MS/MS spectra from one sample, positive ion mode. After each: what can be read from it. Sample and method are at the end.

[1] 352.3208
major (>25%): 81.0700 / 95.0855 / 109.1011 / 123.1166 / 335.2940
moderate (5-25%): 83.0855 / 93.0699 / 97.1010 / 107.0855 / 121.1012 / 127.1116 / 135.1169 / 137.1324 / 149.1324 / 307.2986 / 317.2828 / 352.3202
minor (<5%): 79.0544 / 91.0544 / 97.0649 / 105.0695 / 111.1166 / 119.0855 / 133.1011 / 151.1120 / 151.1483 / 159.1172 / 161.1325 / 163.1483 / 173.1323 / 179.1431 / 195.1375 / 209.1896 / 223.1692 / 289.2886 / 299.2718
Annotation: C22H42NO2+; most likely C22H38O2 as [M+NH4]+. No structure assigned. RT 13.8 min.
Peak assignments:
  m/z 81.0700 C6H9+
  m/z 83.0855 C6H11+
  m/z 93.0699 C7H9+
  m/z 95.0855 C7H11+
  m/z 97.1010 C7H13+
  m/z 107.0855 C8H11+
  m/z 109.1011 C8H13+
  m/z 121.1012 C9H13+
  m/z 123.1166 C9H15+
  m/z 127.1116 C8H15O+
  m/z 133.1011 C10H13+
  m/z 135.1169 C10H15+
  m/z 137.1324 C10H17+
  m/z 149.1324 C11H17+
  m/z 151.1483 C11H19+
  m/z 307.2986 C21H39O+
  m/z 317.2828 C22H37O+
  m/z 335.2940 C22H39O2+
  m/z 352.3202 C22H42NO2+ precursor

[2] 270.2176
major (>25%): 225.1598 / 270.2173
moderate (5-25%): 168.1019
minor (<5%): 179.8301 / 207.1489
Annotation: C14H28N3O2+; most likely C14H27N3O2 as [M+H]+. No structure assigned. RT 14.2 min.
Peak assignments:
  m/z 168.1019 C9H14NO2+
  m/z 207.1489 C12H19N2O+
  m/z 225.1598 C12H21N2O2+
  m/z 270.2173 C14H28N3O2+ precursor

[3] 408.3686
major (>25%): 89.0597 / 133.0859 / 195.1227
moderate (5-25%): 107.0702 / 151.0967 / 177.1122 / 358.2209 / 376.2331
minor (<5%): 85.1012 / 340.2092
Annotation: [M+NH4]+ of C22H46O5; a weak lead is 2-[2-[2-(2-tetradecoxyethoxy)ethoxy]ethoxy]ethanol, CCCCCCCCCCCCCCOCCOCCOCCOCCO or something close to it. Class: Organooxygen compounds. RT 13.7 min.
Possible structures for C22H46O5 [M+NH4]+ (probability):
  2-[2-[2-(2-tetradecoxyethoxy)ethoxy]ethoxy]ethanol, CCCCCCCCCCCCCCOCCOCCOCCOCCO (64%)
  something else (36%)
Peak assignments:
  m/z 107.0702 C4H11O3+
  m/z 151.0967 C6H15O4+
  m/z 195.1227 C8H19O5+

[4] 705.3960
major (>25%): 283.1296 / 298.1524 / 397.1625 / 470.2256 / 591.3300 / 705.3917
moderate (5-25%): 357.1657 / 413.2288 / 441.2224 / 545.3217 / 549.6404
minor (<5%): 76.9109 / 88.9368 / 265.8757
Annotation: Tentative formulas, best first: C35H62O12P+ (score 0.10, explains 84%); C40H58NaO9+ (score 0.09, explains 84%). RT 14.0 min.

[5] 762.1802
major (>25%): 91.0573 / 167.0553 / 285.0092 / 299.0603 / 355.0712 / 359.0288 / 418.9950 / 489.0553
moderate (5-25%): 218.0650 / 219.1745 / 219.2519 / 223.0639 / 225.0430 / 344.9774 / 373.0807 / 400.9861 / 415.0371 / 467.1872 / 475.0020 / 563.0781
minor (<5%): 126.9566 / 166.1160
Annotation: Likely siloxane background ion. RT 14.0 min.

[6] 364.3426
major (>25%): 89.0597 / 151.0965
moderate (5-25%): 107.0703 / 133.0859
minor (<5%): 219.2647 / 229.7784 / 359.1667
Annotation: [M+NH4]+ of C20H42O4; a weak lead is 2-[2-(2-tetradecoxyethoxy)ethoxy]ethanol, CCCCCCCCCCCCCCOCCOCCOCCO or something close to it. Class: Organooxygen compounds. RT 13.7 min.
Possible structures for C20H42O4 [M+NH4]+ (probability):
  2-[2-(2-tetradecoxyethoxy)ethoxy]ethanol, CCCCCCCCCCCCCCOCCOCCOCCO (60%)
  something else (40%)
Peak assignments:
  m/z 107.0703 C4H11O3+
  m/z 151.0965 C6H15O4+

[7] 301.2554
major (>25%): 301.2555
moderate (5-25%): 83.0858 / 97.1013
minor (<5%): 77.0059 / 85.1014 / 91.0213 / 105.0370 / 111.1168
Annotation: The ion is C18H37OS+. This scan alone may not settle the call. RT 13.8 min.
Peak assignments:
  m/z 77.0059 C2H5OS+
  m/z 83.0858 C6H11+
  m/z 85.1014 C6H13+
  m/z 91.0213 C3H7OS+
  m/z 97.1013 C7H13+
  m/z 105.0370 C4H9OS+
  m/z 111.1168 C8H15+
  m/z 301.2555 C18H37OS+ precursor

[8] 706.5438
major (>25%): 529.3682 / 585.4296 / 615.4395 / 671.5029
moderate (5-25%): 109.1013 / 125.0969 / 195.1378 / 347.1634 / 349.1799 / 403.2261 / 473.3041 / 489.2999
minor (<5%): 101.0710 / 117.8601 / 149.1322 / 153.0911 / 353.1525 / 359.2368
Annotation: Best ion formula, uncertain: C45H72NO5+. RT 13.8 min.

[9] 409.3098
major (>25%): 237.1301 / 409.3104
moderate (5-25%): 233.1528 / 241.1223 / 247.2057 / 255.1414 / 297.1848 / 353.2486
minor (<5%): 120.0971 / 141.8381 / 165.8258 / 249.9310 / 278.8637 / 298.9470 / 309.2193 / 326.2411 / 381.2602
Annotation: C28H41O2+; most likely C28H40O2 as [M+H]+. No structure assigned. This scan alone may not settle the call. RT 14.0 min.
Possible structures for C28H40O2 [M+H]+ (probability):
  CC(C)(C)C1=CC(=C2C=C(C(C)(C)C)C(=O)C(C(C)(C)C)=C2)C=C(C(C)(C)C)C1=O (23%)
  CCCCC1=CC(=C2C=C(CCCC)C(=O)C(CCCC)=C2)C=C(CCCC)C1=O (5%)
  CCC(C)C1=CC(=C2C=C(C(C)CC)C(=O)C(C(C)CC)=C2)C=C(C(C)CC)C1=O (5%)
  something else (67%)
Peak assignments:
  m/z 233.1528 C15H21O2+
  m/z 241.1223 C16H17O2+
  m/z 247.2057 C17H27O+
  m/z 297.1848 C20H25O2+
  m/z 309.2193 C22H29O+
  m/z 353.2486 C24H33O2+
  m/z 409.3104 C28H41O2+ precursor

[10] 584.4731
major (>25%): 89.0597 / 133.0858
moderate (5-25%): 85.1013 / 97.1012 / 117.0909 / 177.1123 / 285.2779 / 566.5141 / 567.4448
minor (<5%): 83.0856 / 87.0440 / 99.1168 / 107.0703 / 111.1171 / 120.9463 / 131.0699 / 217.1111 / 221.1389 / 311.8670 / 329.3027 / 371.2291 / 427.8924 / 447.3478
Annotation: [M+NH4]+ of C30H62O9; a weak lead is CCCCCCCCCCCCCCOCCOCCOCCOCCOCCOCCOCCOCCO or something close to it. Class: Organooxygen compounds. RT 13.8 min.
Possible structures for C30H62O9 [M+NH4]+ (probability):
  CCCCCCCCCCCCCCOCCOCCOCCOCCOCCOCCOCCOCCO (65%)
  something else (35%)
Peak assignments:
  m/z 85.1013 C6H13+
  m/z 87.0440 C4H7O2+
  m/z 89.0597 C4H9O2+
  m/z 97.1012 C7H13+
  m/z 117.0909 C6H13O2+
  m/z 133.0858 C6H13O3+
  m/z 177.1123 C8H17O4+
  m/z 285.2779 C18H37O2+
  m/z 371.2291 C16H35O9+
  m/z 567.4448 C30H63O9+

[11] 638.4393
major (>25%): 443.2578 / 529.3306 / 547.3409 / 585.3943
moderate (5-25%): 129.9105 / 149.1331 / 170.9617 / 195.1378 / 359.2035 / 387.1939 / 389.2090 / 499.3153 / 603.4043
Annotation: Precursor loses H2O + NH3 to 603.4043. Small ions: 149.1331 C11H17+. RT 13.7 min.

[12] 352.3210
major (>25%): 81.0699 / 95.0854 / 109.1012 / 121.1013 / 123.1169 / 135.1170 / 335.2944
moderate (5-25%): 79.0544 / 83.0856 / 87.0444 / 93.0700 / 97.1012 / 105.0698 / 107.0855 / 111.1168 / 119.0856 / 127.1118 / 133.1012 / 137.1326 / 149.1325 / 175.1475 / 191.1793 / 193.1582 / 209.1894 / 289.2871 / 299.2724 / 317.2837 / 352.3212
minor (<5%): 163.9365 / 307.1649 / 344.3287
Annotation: C22H42NO2+; most likely C22H38O2 as [M+NH4]+. No structure assigned. RT 13.7 min.
Peak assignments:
  m/z 79.0544 C6H7+
  m/z 81.0699 C6H9+
  m/z 83.0856 C6H11+
  m/z 87.0444 C4H7O2+
  m/z 93.0700 C7H9+
  m/z 95.0854 C7H11+
  m/z 97.1012 C7H13+
  m/z 105.0698 C8H9+
  m/z 107.0855 C8H11+
  m/z 109.1012 C8H13+
  m/z 111.1168 C8H15+
  m/z 119.0856 C9H11+
  m/z 121.1013 C9H13+
  m/z 123.1169 C9H15+
  m/z 127.1118 C8H15O+
  m/z 133.1012 C10H13+
  m/z 135.1170 C10H15+
  m/z 137.1326 C10H17+
  m/z 149.1325 C11H17+
  m/z 175.1475 C13H19+
  m/z 191.1793 C14H23+
  m/z 193.1582 C13H21O+
  m/z 209.1894 C14H25O+
  m/z 289.2871 C21H37+
  m/z 299.2724 C22H35+
  m/z 317.2837 C22H37O+
  m/z 335.2944 C22H39O2+
  m/z 352.3212 C22H42NO2+ precursor

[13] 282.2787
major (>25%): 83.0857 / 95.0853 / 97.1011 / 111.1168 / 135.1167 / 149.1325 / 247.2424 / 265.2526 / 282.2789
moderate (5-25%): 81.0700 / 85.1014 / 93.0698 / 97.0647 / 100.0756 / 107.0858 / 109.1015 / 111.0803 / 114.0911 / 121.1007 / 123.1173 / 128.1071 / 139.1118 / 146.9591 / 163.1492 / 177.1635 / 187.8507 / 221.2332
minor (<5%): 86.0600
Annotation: A weak lead: FA 18:1 amide, C18H35NO, [M+H]+. RT 14.2 min.
Peak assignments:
  m/z 81.0700 C6H9+
  m/z 83.0857 C6H11+
  m/z 85.1014 C6H13+
  m/z 86.0600 C4H8NO+
  m/z 93.0698 C7H9+
  m/z 95.0853 C7H11+
  m/z 97.0647 C6H9O+
  m/z 97.1011 C7H13+
  m/z 100.0756 C5H10NO+
  m/z 107.0858 C8H11+
  m/z 109.1015 C8H13+
  m/z 111.0803 C7H11O+
  m/z 111.1168 C8H15+
  m/z 114.0911 C6H12NO+
  m/z 121.1007 C9H13+
  m/z 123.1173 C9H15+
  m/z 128.1071 C7H14NO+
  m/z 135.1167 C10H15+
  m/z 139.1118 C9H15O+
  m/z 149.1325 C11H17+
  m/z 247.2424 C18H31+
  m/z 265.2526 C18H33O+
  m/z 282.2789 C18H36NO+ precursor

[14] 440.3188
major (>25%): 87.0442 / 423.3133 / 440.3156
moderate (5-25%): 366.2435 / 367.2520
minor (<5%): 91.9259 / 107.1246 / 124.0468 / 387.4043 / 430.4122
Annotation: The ion is C28H42NO3+. This scan alone may not settle the call. RT 14.2 min.
Peak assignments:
  m/z 87.0442 C4H7O2+
  m/z 366.2435 C24H32NO2+
  m/z 423.3133 C28H41NO2+•
  m/z 440.3156 C28H42NO3+ precursor

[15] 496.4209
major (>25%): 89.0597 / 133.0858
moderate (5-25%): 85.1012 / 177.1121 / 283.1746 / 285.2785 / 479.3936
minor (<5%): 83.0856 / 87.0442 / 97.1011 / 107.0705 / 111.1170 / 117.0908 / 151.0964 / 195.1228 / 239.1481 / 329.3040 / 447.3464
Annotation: [M+NH4]+ of C26H54O7; a weak lead is 3,6,9,12,15,18-Hexaoxadotriacontan-1-ol, CCCCCCCCCCCCCCOCCOCCOCCOCCOCCOCCO or something close to it. Class: Organooxygen compounds. RT 13.8 min.
Possible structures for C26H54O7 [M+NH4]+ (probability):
  3,6,9,12,15,18-Hexaoxadotriacontan-1-ol, CCCCCCCCCCCCCCOCCOCCOCCOCCOCCOCCO (59%)
  something else (41%)
Peak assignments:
  m/z 85.1012 C6H13+
  m/z 97.1011 C7H13+
  m/z 283.1746 C12H27O7+
  m/z 479.3936 C26H55O7+

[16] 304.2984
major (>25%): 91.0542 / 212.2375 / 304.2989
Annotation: Likely Benzododecinium, CCCCCCCCCCCC[N+](C)(C)Cc1ccccc1 or a close isomer (C21H38N, [M]+). Class: Benzene and substituted derivatives. RT 14.2 min.
Possible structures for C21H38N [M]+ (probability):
  Benzododecinium, CCCCCCCCCCCC[N+](C)(C)Cc1ccccc1 (77%)
  something else (23%)
Peak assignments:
  m/z 91.0542 C7H7+
  m/z 212.2375 C14H30N+
  m/z 304.2989 C21H38N+ precursor
